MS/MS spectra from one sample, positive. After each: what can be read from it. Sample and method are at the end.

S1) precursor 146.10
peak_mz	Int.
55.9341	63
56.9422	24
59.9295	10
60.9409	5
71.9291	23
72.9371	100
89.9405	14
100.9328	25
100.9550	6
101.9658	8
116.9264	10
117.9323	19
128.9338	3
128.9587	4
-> Reads as inorganic or metal-containing ion. (p = 0.80). It comes off at 1190 s.

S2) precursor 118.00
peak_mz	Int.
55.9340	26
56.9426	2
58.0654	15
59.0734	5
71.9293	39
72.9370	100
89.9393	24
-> Reads as inorganic or metal-containing ion. (p = 0.80). It comes off at 1190 s.

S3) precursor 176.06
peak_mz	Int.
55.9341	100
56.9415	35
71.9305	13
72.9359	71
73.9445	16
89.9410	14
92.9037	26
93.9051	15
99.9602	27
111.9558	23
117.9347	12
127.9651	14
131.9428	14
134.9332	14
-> Reads as inorganic or metal-containing ion. (p = 0.80). It comes off at 1189 s.

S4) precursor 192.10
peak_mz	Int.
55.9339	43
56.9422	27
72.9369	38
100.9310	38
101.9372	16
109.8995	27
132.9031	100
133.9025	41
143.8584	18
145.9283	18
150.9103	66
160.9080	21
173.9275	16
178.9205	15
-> Reads as inorganic or metal-containing ion. A better scan would help confirm this. (p = 0.78). It comes off at 1190 s.

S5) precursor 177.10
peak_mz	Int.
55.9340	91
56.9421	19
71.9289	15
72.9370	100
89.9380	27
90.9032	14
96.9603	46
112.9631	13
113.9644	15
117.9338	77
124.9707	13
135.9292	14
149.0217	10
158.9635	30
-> Reads as inorganic or metal-containing ion. (p = 0.80). It comes off at 1190 s.

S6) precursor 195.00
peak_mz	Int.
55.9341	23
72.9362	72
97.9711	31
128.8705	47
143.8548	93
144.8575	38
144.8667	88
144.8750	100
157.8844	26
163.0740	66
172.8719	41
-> Reads as inorganic or metal-containing ion. (p = 0.80). It comes off at 1191 s.

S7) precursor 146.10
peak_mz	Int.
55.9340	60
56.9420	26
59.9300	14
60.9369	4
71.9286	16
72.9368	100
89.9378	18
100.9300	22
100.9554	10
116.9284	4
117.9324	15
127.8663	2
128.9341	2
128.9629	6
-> Reads as inorganic or metal-containing ion. (p = 0.80). It comes off at 1192 s.

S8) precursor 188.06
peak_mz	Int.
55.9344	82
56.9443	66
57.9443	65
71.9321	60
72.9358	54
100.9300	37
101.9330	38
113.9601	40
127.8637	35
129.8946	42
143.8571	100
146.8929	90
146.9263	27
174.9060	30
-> Reads as inorganic or metal-containing ion. A better scan would help confirm this. (p = 0.78). It comes off at 1192 s.

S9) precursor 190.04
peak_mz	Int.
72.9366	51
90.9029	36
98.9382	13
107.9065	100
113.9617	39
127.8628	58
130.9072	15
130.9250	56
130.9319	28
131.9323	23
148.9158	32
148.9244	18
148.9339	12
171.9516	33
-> Reads as inorganic or metal-containing ion. (p = 0.80). It comes off at 1189 s.

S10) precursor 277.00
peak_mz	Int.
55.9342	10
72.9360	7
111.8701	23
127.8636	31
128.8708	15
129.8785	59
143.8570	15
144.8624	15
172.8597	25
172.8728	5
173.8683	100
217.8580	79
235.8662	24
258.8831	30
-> Reads as inorganic or metal-containing ion. (p = 0.80). It comes off at 1190 s.

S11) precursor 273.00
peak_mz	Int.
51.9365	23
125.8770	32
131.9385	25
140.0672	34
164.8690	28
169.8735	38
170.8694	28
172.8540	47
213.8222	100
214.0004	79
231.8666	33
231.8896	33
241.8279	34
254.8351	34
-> Reads as inorganic or metal-containing ion. A better scan would help confirm this. (p = 0.78). It comes off at 1189 s.

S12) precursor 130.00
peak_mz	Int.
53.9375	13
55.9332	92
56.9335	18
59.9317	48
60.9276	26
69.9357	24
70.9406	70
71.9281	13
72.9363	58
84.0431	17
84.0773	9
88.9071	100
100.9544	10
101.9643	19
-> Reads as inorganic or metal-containing ion. (p = 0.80). It comes off at 1191 s.

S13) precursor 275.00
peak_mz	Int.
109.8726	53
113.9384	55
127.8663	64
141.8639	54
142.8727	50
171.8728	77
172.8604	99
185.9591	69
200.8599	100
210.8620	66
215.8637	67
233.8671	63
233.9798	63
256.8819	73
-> Reads as inorganic or metal-containing ion. A better scan would help confirm this. (p = 0.78). It comes off at 1189 s.

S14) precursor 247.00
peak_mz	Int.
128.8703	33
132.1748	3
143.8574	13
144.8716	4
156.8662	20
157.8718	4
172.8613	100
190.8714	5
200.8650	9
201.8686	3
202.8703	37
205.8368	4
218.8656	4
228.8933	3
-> Reads as inorganic or metal-containing ion. (p = 0.80). It comes off at 1191 s.

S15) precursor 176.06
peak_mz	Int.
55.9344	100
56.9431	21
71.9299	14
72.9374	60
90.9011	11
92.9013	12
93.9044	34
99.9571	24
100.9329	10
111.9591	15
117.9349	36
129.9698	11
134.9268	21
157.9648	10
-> Reads as inorganic or metal-containing ion. (p = 0.80). It comes off at 1192 s.

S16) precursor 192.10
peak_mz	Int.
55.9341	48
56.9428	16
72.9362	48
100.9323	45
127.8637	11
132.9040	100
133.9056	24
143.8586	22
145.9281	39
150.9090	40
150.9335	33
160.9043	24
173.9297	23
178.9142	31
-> Reads as inorganic or metal-containing ion. (p = 0.80). It comes off at 1192 s.

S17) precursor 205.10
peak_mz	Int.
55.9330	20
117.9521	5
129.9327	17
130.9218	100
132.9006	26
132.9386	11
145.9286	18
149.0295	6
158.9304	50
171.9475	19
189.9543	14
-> Reads as inorganic or metal-containing ion. A better scan would help confirm this. (p = 0.78). It comes off at 1190 s.

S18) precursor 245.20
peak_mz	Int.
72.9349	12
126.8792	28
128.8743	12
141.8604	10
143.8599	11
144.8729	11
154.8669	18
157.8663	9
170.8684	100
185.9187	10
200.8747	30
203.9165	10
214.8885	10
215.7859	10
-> Reads as inorganic or metal-containing ion. A better scan would help confirm this. (p = 0.78). It comes off at 1191 s.

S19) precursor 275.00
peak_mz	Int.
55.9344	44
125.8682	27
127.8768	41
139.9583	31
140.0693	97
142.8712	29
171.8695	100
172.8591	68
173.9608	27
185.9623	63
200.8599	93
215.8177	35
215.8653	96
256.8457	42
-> Reads as inorganic or metal-containing ion. A better scan would help confirm this. (p = 0.78). It comes off at 1191 s.

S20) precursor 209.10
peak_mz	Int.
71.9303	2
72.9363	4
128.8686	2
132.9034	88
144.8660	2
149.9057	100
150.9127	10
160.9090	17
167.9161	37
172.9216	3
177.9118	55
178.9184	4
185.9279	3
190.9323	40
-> Reads as inorganic or metal-containing ion. (p = 0.80). It comes off at 1191 s.

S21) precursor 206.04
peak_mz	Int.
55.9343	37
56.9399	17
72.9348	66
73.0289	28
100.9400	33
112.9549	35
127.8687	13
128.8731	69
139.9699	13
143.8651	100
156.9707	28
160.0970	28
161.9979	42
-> Reads as inorganic or metal-containing ion. A better scan would help confirm this. (p = 0.78). It comes off at 1192 s.

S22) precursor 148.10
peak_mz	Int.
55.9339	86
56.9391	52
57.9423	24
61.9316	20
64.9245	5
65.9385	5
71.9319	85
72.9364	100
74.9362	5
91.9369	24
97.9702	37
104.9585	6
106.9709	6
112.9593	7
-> Reads as inorganic or metal-containing ion. (p = 0.80). It comes off at 1190 s.

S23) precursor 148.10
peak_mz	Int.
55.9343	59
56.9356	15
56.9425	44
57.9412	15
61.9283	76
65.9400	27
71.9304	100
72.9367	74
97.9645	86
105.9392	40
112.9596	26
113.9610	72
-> Reads as inorganic or metal-containing ion. (p = 0.80). It comes off at 1192 s.

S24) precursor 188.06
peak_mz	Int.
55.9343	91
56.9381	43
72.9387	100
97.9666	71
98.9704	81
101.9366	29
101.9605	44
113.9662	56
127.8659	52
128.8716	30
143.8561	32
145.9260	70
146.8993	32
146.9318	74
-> Reads as inorganic or metal-containing ion. A better scan would help confirm this. (p = 0.78). It comes off at 1189 s.

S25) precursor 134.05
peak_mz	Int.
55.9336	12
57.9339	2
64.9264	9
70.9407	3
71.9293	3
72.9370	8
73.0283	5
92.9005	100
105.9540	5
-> Reads as inorganic or metal-containing ion. (p = 0.80). It comes off at 1189 s.

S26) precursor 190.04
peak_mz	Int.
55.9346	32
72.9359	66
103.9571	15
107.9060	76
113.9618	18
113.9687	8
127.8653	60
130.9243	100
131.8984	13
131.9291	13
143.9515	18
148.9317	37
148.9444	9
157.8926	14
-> Reads as inorganic or metal-containing ion. (p = 0.80). It comes off at 1192 s.

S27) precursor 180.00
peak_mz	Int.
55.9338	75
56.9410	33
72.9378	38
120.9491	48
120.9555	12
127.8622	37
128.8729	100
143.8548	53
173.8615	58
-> Reads as inorganic or metal-containing ion. A better scan would help confirm this. (p = 0.78). It comes off at 1191 s.

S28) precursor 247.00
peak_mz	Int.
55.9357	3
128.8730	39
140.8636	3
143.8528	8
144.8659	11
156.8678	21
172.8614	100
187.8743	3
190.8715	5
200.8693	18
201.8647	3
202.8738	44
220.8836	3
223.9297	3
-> Reads as inorganic or metal-containing ion. (p = 0.80). It comes off at 1189 s.

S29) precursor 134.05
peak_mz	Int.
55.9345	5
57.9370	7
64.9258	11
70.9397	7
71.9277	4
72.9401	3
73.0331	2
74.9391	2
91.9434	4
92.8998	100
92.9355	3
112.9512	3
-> Reads as inorganic or metal-containing ion. (p = 0.80). It comes off at 1192 s.

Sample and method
Species: Mus musculus
Mass spectrometer: ABI Sciex 5600 TripleTOF
Preparation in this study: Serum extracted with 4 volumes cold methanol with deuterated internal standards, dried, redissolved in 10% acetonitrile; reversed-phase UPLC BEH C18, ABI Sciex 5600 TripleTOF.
Material: serum
Genotype: Ahr heterozygous (Ahr+/-)
Treatment: none (chow diet)
Sample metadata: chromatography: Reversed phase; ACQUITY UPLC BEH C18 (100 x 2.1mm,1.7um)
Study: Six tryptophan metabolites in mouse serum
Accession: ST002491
